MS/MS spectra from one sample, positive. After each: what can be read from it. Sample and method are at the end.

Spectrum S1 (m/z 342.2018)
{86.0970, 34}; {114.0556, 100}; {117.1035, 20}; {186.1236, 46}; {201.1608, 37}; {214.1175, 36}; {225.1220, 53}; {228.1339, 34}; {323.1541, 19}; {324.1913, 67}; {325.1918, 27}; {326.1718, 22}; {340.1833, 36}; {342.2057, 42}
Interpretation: Best ion formula, uncertain: C16H28N3O5+. Estimated probability 0.82. Retention 127 s.
Assigned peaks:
  86.0970 = C5H12N+
  114.0556 = C5H8NO2+
  186.1236 = C8H16N3O2+
  201.1608 = C10H21N2O2+
  228.1339 = C10H18N3O3+
  324.1913 = C16H26N3O4+
  326.1718 = C15H24N3O5+
  342.2057 = precursor

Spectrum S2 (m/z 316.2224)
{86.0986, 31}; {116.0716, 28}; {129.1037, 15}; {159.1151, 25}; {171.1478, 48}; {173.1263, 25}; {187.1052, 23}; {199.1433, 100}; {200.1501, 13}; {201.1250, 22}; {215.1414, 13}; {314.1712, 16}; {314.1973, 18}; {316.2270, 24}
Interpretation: Best ion formula, uncertain: C15H30N3O4+. A better scan would help confirm this. Retention 127 s.

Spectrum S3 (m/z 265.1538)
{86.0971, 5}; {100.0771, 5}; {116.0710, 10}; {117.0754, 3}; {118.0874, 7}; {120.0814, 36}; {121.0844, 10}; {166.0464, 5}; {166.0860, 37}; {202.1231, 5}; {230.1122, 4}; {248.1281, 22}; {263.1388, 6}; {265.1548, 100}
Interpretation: Likely formula C14H20N2O3 ([M+H]+, ion C14H21N2O3+). Class: Carboxylic acids and derivatives. Estimated probability 0.85. Retention 127 s.
Ranked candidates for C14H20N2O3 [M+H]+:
  0.21 2-(4-aminopentanoylamino)-3-phenylpropanoic acid, CC(N)CCC(=O)NC(Cc1ccccc1)C(=O)O
  0.15 2-(5-aminopentanoylamino)-3-phenylpropanoic acid, NCCCCC(=O)NC(Cc1ccccc1)C(=O)O
  0.64 none of these
Assigned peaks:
  86.0971 = C5H12N+
  116.0710 = C5H10NO2+
  120.0814 = C8H10N+
  166.0860 = C9H12NO2+
  202.1231 = C13H16NO+
  248.1281 = C14H18NO3+
  265.1548 = precursor

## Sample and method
Organism or sample type: Mus musculus
MS platform: maXis
Preparation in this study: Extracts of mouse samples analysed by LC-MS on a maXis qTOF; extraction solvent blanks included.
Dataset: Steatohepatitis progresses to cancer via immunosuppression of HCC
Keywords: HCC, NAFLD, NASH
